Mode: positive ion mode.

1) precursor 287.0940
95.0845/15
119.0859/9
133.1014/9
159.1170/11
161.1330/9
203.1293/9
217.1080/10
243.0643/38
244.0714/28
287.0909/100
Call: Ion C16H15O5+, likely [M+H]+ of C16H14O5; structure open. Elutes at 587 s.

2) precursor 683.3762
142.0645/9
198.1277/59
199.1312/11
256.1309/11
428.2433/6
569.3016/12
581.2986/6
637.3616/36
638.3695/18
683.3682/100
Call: Neutral losses: CH2O2 to 637.3616. By mass alone: 142.0645 C10H8N+. Elutes at 590 s.

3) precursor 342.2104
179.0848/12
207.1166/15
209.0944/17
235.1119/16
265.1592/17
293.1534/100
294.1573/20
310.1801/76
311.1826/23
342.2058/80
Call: Ion formula probably C21H28NO3+. Elutes at 592 s.
Peaks:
179.0848 = C14H11+
207.1166 = C16H15+
209.0944 = C15H13O+
265.1592 = C19H21O+
293.1534 = C20H21O2+
310.1801 = C20H24NO2+
342.2058 = precursor

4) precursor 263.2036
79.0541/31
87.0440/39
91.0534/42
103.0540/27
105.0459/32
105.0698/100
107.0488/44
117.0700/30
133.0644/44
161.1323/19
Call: Ion formula probably C17H27O2+. Elutes at 592 s.
Peaks:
79.0541 = C6H7+
87.0440 = C4H7O2+
91.0534 = C7H7+
103.0540 = C8H7+
105.0698 = C8H9+
107.0488 = C7H7O+
117.0700 = C9H9+
133.0644 = C9H9O+
161.1323 = C12H17+

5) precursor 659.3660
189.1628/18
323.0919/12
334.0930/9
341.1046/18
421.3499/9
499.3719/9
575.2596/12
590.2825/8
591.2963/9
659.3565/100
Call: Neutral losses: C5H8 to 591.2963. Elutes at 608 s.

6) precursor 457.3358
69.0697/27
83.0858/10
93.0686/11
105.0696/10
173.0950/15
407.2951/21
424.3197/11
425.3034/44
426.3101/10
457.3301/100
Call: Ion formula probably C29H45O4+. Elutes at 612 s.
Peaks:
69.0697 = C5H9+
83.0858 = C6H11+
93.0686 = C7H9+
105.0696 = C8H9+
173.0950 = C12H13O+
407.2951 = C28H39O2+
425.3034 = C28H41O3+
426.3101 = C28H42O3+•
457.3301 = precursor
Structure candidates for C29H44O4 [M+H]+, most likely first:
COC1C2=CC(=O)CCC2(C)C2CCC3(C)C(=C2C1O)C(O)CC3C(C)C=CC(C)C(C)C (0.31)
other (0.69)

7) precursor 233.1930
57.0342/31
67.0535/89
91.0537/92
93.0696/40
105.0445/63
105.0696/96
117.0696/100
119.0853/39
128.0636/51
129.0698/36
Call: Ion formula probably C16H25O+. Elutes at 613 s.
Peaks:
57.0342 = C3H5O+
67.0535 = C5H7+
91.0537 = C7H7+
93.0696 = C7H9+
105.0696 = C8H9+
117.0696 = C9H9+
119.0853 = C9H11+

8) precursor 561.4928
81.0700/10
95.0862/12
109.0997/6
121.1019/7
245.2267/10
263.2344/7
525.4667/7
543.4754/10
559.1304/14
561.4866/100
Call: The ion is C36H65O4+. Elutes at 625 s.
Peaks:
81.0700 = C6H9+
95.0862 = C7H11+
121.1019 = C9H13+
245.2267 = C18H29+
525.4667 = C36H61O2+
543.4754 = C36H63O3+
561.4866 = precursor

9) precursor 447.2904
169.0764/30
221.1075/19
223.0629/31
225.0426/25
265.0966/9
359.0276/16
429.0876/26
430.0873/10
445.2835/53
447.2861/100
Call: Ion formula probably C28H40NaO3+. This ion alone may not settle the call. Some main peaks are unassigned, so the spectrum may be mixed. Elutes at 625 s.

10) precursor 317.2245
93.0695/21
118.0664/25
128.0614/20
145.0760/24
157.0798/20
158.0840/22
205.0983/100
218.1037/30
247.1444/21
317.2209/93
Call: By mass alone: 93.0695 C7H9+. Elutes at 628 s.

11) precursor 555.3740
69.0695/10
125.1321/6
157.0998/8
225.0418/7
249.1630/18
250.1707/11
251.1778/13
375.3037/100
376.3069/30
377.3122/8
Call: Ion formula probably C34H51O6+. Elutes at 631 s.
Peaks:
69.0695 = C5H9+
125.1321 = C9H17+
157.0998 = C12H13+
249.1630 = C19H21+
250.1707 = C19H22+•
251.1778 = C19H23+
375.3037 = C28H39+

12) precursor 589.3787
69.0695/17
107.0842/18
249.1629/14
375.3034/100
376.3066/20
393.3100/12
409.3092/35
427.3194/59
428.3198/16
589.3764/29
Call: Ion formula probably C34H53O8+. Elutes at 631 s.
Peaks:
69.0695 = C5H9+
107.0842 = C8H11+
249.1629 = C19H21+
375.3034 = C28H39+
409.3092 = C28H41O2+
427.3194 = C28H43O3+

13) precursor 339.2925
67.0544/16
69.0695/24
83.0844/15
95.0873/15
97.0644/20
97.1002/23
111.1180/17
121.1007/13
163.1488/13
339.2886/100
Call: The ion is C21H39O3+. Elutes at 634 s.

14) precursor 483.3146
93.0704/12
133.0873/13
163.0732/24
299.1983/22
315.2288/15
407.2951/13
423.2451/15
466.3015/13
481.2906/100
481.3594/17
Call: By mass alone: 93.0704 C7H9+. Elutes at 634 s.

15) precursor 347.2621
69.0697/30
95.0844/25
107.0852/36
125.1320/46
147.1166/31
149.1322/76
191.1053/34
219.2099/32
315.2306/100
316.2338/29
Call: Tentatively Volemolide, COC12CCC3(C)C(CCC3C(C)C=CC(C)C(C)C)C1=CC(=O)O2 or a related isomer (C22H34O3, [M+H]+). Elutes at 639 s.
Peaks:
69.0697 = C5H9+
95.0844 = C7H11+
107.0852 = C8H11+
125.1320 = C9H17+
147.1166 = C11H15+
149.1322 = C11H17+
191.1053 = C12H15O2+
219.2099 = C16H27+
315.2306 = C21H31O2+
Structure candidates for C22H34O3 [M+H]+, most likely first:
Volemolide, COC12CCC3(C)C(CCC3C(C)C=CC(C)C(C)C)C1=CC(=O)O2 (0.43)
COC(=O)C1=CC(=O)CCC2(C)C1CCC2C(C)C=CC(C)C(C)C (0.06)
Demethylincisterol A5, CC(=CC(C)C1CCC2C3=CC(=O)OC3(O)CCC21C)C(C)C(C)C (0.04)
other (0.47)

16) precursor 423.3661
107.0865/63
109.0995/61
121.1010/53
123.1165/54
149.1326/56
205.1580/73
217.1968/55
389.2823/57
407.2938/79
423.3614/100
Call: Ion formula probably C30H47O+. Elutes at 641 s.
Peaks:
121.1010 = C9H13+
123.1165 = C9H15+
149.1326 = C11H17+
205.1580 = C14H21O+
423.3614 = precursor

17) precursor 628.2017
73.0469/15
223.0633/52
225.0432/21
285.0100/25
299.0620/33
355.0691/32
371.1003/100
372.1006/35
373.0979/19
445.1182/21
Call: Reads as siloxane background ion. Elutes at 643 s.

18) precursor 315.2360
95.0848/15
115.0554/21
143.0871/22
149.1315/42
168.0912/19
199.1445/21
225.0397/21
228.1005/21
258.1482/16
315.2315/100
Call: Ion formula probably C21H31O2+. Some main peaks are unassigned, so the spectrum may be mixed. Elutes at 643 s.

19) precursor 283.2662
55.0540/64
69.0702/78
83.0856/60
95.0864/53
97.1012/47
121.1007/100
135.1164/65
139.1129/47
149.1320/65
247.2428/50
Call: Tentatively the lipid FA 18:1 (C18H34O2, [M+H]+). Elutes at 644 s.
Peaks:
55.0540 = C4H7+
69.0702 = C5H9+
83.0856 = C6H11+
95.0864 = C7H11+
97.1012 = C7H13+
121.1007 = C9H13+
135.1164 = C10H15+
149.1320 = C11H17+
247.2428 = C18H31+

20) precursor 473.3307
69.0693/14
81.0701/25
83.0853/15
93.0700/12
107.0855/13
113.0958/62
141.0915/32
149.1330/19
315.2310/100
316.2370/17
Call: Ion C29H45O5+, likely [M+H]+ of C29H44O5; structure open. Elutes at 651 s.
Peaks:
69.0693 = C5H9+
81.0701 = C6H9+
83.0853 = C6H11+
93.0700 = C7H9+
107.0855 = C8H11+
113.0958 = C7H13O+
141.0915 = C8H13O2+
149.1330 = C11H17+
315.2310 = C21H31O2+

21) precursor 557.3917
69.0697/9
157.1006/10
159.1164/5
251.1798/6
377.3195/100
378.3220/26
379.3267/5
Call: By mass alone: 157.1006 C12H13+, 69.0697 C5H9+. Elutes at 657 s.

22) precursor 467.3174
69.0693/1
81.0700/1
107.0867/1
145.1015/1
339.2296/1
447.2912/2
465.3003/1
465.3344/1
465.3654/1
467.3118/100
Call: Ion formula probably C28H44NaO4+. This ion alone may not settle the call. Elutes at 674 s.

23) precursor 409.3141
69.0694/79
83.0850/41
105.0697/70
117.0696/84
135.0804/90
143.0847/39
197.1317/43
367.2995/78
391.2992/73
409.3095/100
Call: Ion formula probably C28H41O2+. Elutes at 677 s.
Peaks:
69.0694 = C5H9+
83.0850 = C6H11+
105.0697 = C8H9+
117.0696 = C9H9+
135.0804 = C9H11O+
143.0847 = C11H11+
197.1317 = C15H17+
367.2995 = C26H39O+
391.2992 = C28H39O+
409.3095 = precursor

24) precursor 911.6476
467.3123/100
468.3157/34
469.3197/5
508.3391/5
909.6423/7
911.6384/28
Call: Ion formula probably C56H88NaO8+. Elutes at 678 s.

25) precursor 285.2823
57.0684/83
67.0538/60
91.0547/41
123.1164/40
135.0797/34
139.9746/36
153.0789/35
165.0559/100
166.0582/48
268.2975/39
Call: By mass alone: 67.0538 C5H7+. Elutes at 683 s.

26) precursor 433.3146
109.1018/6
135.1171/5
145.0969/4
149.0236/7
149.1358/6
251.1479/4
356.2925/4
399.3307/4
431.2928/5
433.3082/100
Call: Ion formula probably C28H42NaO2+. This ion alone may not settle the call. Elutes at 684 s.

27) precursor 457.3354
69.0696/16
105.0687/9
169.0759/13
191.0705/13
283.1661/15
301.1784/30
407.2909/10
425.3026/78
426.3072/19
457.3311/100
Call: Ion C29H45O4+, likely [M+H]+ of C29H44O4; structure open. Elutes at 686 s.
Peaks:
69.0696 = C5H9+
105.0687 = C8H9+
191.0705 = C11H11O3+
301.1784 = C19H25O3+
407.2909 = C28H39O2+
425.3026 = C28H41O3+
457.3311 = precursor
Structure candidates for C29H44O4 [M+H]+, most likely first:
Calvatianone, COC(=O)CC12OC3=CC(=O)CCC3(C)C1CCC1(C)C(C(C)C=CC(C)C(C)C)CCC12 (0.08)
CCC(C=CC(C)C1CCC2C3CC=C4C(=O)C(O)(C(=O)OC)CC4C3CCC12C)C(C)C (0.07)
other (0.85)

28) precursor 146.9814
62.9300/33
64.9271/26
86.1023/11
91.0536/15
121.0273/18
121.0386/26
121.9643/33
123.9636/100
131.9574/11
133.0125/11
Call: No confident match or formula. Elutes at 687 s.

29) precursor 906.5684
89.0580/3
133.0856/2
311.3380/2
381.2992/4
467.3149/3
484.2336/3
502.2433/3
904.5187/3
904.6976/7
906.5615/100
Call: Unassigned. Elutes at 693 s.

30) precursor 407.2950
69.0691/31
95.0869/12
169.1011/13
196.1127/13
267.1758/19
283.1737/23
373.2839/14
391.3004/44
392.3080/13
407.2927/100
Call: By mass alone: 169.1011 C13H13+, 69.0691 C5H9+. Elutes at 695 s.

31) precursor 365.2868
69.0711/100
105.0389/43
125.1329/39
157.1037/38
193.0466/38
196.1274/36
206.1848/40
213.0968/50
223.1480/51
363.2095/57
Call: By mass alone: 125.1329 C9H17+. Elutes at 696 s.

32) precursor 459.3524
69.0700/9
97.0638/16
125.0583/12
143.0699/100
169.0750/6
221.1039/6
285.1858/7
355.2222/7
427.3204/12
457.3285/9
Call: Ion formula probably C29H47O4+. Elutes at 698 s.
Peaks:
69.0700 = C5H9+
97.0638 = C6H9O+
125.0583 = C7H9O2+
143.0699 = C7H11O3+
285.1858 = C19H25O2+
427.3204 = C28H43O3+

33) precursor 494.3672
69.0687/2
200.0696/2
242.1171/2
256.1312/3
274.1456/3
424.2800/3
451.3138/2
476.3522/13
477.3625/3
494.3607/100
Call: Neutral losses: H2O to 476.3522. By mass alone: 69.0687 C5H9+. Elutes at 703 s.

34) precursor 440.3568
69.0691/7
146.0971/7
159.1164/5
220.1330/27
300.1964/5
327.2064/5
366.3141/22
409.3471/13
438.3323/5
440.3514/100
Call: Tentative formulas, best first: C29H46NO2+ (67% of fragment height). Under C29H46NO2+: fragments: 366.3141 C26H40N+, 300.1964 C19H26NO2+, 220.1330 C13H18NO2+, 159.1164 C12H15+, 146.0971 C10H12N+, 69.0691 C5H9+. Elutes at 704 s.

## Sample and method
Organism: Stachybotrys
MS platform: Xevo G2 Q-Tof
Study design: Saprobic Stachybotrys fungi isolated from semi-arid regions of Brazil were cultured with different additives, likely to induce spirolactam/spirolactone metabolites. Each treatment has a matching blank (medium) sample.
Dataset: Stachybotrys at
Accession: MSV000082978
